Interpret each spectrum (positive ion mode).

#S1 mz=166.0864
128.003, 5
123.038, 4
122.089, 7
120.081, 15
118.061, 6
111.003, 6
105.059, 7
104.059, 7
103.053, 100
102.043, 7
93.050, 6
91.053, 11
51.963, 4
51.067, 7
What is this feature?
Ion C9H12NO2+, likely [M+H]+ of C9H11NO2; structure open. A better scan would help confirm this. Confidence 0.73. RT 0.7 min.
Possible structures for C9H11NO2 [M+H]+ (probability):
- Phenylalanine, NC(Cc1ccccc1)C(=O)O: 19%
- not listed: 81%
Peak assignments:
- 91.053: C7H7+
- 103.053: C8H7+
- 120.081: C8H10N+

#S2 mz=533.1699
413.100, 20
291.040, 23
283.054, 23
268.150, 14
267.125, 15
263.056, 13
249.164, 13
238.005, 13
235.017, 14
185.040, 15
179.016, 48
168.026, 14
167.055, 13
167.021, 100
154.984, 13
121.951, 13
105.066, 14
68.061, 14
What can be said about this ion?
By mass alone: 105.066 C3H9N2O2+. RT 0.8 min.

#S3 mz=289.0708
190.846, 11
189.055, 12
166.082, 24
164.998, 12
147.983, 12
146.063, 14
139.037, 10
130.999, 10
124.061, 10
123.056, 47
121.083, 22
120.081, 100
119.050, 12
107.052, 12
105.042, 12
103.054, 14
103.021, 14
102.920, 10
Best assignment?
By mass alone: 103.054 C8H7+. RT 0.8 min.

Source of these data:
Source given for the study: Homo sapiens
MS platform: maXis
Preparation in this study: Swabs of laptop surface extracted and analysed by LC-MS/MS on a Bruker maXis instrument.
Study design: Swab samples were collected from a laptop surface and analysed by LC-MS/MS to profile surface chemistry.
Sample: setting: laptop surface; material: laptop surface swab
Title: laptop v3
Repository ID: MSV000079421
